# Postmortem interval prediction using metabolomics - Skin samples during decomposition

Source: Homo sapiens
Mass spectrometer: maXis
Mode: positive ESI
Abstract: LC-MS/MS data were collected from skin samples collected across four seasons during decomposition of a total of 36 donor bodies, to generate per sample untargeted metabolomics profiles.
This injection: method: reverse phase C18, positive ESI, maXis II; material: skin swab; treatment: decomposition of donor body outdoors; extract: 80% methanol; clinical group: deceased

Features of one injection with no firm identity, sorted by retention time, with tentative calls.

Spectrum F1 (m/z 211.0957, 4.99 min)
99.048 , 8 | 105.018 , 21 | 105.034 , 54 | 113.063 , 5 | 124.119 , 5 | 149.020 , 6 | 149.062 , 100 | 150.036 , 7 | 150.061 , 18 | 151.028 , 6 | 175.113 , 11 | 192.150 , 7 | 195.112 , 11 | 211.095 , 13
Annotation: [M+H]+ of C11H14O4, probably 2-(2-Hydroxyethoxy)ethyl benzoate, O=C(OCCOCCO)c1ccccc1. Likely class: Benzene and substituted derivatives. A better scan would help confirm this.
Structure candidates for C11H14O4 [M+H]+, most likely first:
  2-(2-Hydroxyethoxy)ethyl benzoate, O=C(OCCOCCO)c1ccccc1 76%
  something else 24%
Peak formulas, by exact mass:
  105.018 = C3H5O4+
  105.034 = C7H5O+ benzoyl
  149.062 = C9H9O2+ (*CCOC(=O)c1ccccc1)
  211.095 = C11H15O4+ (precursor)

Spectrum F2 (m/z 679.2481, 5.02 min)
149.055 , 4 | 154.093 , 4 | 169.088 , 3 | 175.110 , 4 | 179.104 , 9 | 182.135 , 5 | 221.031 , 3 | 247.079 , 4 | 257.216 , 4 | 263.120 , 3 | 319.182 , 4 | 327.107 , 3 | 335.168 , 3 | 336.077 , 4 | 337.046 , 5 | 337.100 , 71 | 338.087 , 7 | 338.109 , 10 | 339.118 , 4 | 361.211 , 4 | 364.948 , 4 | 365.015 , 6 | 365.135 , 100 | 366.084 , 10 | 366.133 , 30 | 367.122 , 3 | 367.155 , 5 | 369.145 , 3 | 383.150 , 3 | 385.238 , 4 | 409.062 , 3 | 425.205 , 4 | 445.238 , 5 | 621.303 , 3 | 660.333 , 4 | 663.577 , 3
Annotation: No confident formula. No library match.

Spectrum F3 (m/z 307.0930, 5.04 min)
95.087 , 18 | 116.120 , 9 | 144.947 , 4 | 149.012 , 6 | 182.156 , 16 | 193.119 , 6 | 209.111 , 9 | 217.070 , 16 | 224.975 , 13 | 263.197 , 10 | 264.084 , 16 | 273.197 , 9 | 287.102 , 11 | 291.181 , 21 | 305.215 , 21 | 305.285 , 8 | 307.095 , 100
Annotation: Best ion formula, uncertain: C17H16NaO4+. Another ion of the same compound would help confirm this.

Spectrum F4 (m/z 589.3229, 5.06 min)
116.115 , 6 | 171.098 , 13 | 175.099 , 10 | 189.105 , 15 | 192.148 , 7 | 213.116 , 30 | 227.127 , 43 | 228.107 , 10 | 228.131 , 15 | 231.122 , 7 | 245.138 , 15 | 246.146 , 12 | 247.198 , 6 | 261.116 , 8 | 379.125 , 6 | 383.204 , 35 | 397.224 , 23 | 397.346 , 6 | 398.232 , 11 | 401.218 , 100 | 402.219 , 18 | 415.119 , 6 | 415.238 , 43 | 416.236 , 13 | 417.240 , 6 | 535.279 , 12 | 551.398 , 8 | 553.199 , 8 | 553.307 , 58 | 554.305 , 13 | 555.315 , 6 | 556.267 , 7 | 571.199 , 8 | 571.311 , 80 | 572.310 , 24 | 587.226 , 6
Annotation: Best ion formula, uncertain: C29H49O12+.
Peak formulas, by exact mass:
  227.127 = C12H19O4+
  231.122 = C11H19O5+
  245.138 = C12H21O5+
  379.125 = C15H23O11+
  383.204 = C20H31O7+
  397.224 = C21H33O7+
  401.218 = C20H33O8+
  535.279 = C25H43O12+
  571.311 = C29H47O11+

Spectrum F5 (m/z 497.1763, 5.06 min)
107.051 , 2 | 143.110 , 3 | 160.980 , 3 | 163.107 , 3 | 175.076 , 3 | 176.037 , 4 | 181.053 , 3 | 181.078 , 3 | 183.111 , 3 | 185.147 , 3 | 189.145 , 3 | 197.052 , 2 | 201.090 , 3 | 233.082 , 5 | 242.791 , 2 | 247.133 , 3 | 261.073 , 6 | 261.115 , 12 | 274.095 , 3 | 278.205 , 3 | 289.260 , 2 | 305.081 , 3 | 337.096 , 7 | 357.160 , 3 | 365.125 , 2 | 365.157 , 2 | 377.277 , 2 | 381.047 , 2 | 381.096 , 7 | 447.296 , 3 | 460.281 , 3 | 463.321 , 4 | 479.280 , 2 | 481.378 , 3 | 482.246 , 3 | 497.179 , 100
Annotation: Ion formula C25H30NaO9+; adduct and structure open. A better scan would help confirm this.

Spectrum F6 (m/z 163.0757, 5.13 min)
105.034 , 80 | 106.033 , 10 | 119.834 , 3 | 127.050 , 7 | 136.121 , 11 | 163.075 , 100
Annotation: Ion C10H11O2+, likely [M+H]+ of C10H10O2; structure open.
Structure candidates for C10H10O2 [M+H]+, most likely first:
  Allyl benzoate, C=CCOC(=O)c1ccccc1 25%
  Benzoylacetone, CC(=O)CC(=O)c1ccccc1 10%
  1-(7-methoxycyclohepta-1,3,4,6-tetraen-1-yl)ethanone, COC1=CC=C=CC=C1C(C)=O 7%
  something else 58%
Peak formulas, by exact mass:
  105.034 = C7H5O+
  163.075 = C10H11O2+ (precursor)

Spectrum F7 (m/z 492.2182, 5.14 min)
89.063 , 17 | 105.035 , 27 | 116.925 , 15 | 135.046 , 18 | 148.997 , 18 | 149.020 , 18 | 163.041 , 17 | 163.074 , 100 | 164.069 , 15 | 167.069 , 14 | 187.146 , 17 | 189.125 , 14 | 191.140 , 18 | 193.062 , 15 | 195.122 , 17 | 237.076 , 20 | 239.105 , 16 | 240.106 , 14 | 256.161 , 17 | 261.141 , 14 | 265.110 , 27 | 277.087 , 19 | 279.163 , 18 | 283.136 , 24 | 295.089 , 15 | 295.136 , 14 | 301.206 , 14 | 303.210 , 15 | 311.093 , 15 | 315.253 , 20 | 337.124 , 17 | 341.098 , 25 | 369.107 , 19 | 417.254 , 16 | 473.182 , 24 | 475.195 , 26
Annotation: Best ion formula, uncertain: C25H34NO9+. Another ion of the same compound would help confirm this.
Peak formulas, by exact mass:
  105.035 = C7H5O+
  135.046 = C8H7O2+
  163.074 = C10H11O2+
  164.069 = C9H10NO2+
  167.069 = C9H11O3+
  189.125 = C13H17O+
  195.122 = C8H19O5+
  237.076 = C12H13O5+
  239.105 = C16H15O2+
  240.106 = C8H18NO7+
  303.210 = C23H27+
  475.195 = C25H31O9+

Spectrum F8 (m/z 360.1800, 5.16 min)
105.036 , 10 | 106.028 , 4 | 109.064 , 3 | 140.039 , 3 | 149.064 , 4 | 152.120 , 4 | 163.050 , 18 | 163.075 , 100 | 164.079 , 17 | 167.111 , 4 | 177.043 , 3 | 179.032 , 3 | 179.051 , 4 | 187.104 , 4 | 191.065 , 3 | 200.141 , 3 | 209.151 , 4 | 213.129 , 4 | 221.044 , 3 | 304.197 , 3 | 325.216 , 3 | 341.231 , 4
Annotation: Best ion formula, uncertain: C20H26NO5+. A better scan would help confirm this.
Peak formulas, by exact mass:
  163.075 = C10H11O2+

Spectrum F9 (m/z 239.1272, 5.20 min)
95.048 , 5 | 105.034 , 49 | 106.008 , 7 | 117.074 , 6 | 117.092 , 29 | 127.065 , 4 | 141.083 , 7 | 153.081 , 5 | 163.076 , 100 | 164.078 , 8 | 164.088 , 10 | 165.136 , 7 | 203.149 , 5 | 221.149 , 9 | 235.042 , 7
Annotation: Ion C13H19O4+, likely [M+H]+ of C13H18O4; structure open. Likely class: Benzene and substituted derivatives. A better scan would help confirm this.
Structure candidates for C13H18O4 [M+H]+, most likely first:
  1-(2-hydroxypropoxy)propan-2-yl benzoate, CC(O)COCC(C)OC(=O)c1ccccc1 30%
  3-(3-hydroxypropoxy)propyl benzoate, O=C(OCCCOCCCO)c1ccccc1 11%
  2-(2-hydroxypropoxy)propyl benzoate, CC(O)COC(C)COC(=O)c1ccccc1 5%
  1-(1-hydroxypropan-2-yloxy)propan-2-yl benzoate, CC(CO)OCC(C)OC(=O)c1ccccc1 5%
  2-(1-hydroxypropan-2-yloxy)propyl benzoate, CC(CO)OC(C)COC(=O)c1ccccc1 3%
  something else 46%
Peak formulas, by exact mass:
  95.048 = C6H7O+
  105.034 = C7H5O+
  117.092 = C6H13O2+
  163.076 = C10H11O2+

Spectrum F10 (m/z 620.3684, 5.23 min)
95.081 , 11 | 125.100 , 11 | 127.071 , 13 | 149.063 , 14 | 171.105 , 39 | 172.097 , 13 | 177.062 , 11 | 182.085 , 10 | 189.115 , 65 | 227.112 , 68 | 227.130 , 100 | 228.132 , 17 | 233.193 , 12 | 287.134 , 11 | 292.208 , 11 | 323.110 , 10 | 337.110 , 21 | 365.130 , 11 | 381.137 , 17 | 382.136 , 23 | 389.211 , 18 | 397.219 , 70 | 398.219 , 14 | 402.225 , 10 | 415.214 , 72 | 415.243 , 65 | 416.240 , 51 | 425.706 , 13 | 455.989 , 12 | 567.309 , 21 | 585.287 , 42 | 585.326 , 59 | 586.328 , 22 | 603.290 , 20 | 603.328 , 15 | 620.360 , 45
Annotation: Best ion formula, uncertain: C30H54NO12+. A better scan would help confirm this.
Peak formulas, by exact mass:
  172.097 = C8H14NO3+
  227.112 = C8H19O7+
  227.130 = C12H19O4+
  287.134 = C10H23O9+
  292.208 = C21H26N+
  381.137 = C15H25O11+
  382.136 = C14H24NO11+
  397.219 = C21H33O7+
  398.219 = C20H32NO7+
  415.214 = C17H35O11+
  585.326 = C30H49O11+
  620.360 = C30H54NO12+ (precursor)

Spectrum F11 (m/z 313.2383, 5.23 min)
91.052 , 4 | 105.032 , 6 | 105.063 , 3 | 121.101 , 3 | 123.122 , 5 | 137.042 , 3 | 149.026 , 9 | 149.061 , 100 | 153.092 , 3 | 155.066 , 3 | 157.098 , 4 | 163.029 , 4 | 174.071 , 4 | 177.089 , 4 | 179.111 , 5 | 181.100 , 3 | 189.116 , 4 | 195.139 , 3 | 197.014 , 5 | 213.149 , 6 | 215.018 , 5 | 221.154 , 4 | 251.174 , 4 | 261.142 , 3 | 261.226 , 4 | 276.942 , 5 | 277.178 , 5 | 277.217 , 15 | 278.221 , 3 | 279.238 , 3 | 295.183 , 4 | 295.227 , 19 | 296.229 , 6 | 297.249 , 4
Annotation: Best ion formula, uncertain: C18H33O4+.
Peak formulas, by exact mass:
  149.061 = C9H9O2+
  213.149 = C12H21O3+
  277.217 = C18H29O2+
  295.227 = C18H31O3+

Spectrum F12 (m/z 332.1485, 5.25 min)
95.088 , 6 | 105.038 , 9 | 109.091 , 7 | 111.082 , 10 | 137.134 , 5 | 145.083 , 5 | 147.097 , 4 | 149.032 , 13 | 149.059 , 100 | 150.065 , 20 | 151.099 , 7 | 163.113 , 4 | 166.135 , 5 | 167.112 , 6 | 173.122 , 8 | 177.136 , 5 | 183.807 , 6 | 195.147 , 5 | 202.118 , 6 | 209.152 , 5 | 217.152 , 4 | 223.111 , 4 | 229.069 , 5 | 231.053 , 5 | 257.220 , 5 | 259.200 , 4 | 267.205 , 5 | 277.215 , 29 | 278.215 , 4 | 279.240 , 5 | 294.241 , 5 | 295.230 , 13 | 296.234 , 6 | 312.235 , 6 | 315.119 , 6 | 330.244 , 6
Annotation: Best ion formula, uncertain: C18H22NO5+.
Structure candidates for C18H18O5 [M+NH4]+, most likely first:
  Diethylene glycol dibenzoate, O=C(OCCOCCOC(=O)c1ccccc1)c1ccccc1 18%
  something else 82%
Peak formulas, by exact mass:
  111.082 = C7H11O+
  137.134 = C10H17+
  149.059 = C9H9O2+
  163.113 = C11H15O+
  223.111 = C16H15O+

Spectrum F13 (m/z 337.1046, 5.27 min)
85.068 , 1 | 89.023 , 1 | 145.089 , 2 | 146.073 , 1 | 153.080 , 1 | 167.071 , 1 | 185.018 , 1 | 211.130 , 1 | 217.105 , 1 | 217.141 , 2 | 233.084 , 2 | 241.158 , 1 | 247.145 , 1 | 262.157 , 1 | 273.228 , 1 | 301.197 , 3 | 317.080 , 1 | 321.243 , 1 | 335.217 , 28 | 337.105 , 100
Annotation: Best ion formula, uncertain: C18H18NaO5+. Another ion of the same compound would help confirm this.

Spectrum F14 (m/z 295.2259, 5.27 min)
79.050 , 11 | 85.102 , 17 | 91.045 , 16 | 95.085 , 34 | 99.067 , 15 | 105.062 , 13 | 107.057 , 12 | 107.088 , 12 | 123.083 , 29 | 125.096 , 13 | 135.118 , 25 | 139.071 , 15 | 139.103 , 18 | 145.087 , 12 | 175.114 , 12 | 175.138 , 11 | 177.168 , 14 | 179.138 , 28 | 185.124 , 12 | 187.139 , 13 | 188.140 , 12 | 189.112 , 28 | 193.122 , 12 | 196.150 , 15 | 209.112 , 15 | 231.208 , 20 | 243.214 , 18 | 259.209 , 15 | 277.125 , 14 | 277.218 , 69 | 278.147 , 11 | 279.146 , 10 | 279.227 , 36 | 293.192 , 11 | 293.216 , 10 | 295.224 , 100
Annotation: Best ion formula, uncertain: C18H31O3+. Much of the strong signal is not assigned to this ion.

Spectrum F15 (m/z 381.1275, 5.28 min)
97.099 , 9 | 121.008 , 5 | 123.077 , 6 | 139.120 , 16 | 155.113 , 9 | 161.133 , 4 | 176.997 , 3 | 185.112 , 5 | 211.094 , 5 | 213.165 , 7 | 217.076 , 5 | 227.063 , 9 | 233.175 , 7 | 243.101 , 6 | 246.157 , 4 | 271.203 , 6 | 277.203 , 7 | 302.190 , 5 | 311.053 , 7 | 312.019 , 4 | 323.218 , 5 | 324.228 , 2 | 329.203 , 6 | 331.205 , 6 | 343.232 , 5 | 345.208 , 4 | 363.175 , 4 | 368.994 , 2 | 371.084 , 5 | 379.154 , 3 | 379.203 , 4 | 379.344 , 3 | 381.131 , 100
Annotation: Ion formula C20H22NaO6+; adduct and structure open. Another ion of the same compound would help confirm this.

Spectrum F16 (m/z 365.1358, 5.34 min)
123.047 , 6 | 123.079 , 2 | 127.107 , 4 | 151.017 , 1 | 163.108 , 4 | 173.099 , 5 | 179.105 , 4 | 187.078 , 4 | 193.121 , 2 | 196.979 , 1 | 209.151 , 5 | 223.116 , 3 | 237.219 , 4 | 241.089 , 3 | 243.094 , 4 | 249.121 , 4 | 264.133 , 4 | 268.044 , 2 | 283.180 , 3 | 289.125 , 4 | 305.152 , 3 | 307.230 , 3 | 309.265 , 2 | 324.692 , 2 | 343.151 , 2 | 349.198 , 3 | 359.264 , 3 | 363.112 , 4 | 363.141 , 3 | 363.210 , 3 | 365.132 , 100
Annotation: Best ion formula, uncertain: C20H22NaO5+. Another ion of the same compound would help confirm this.
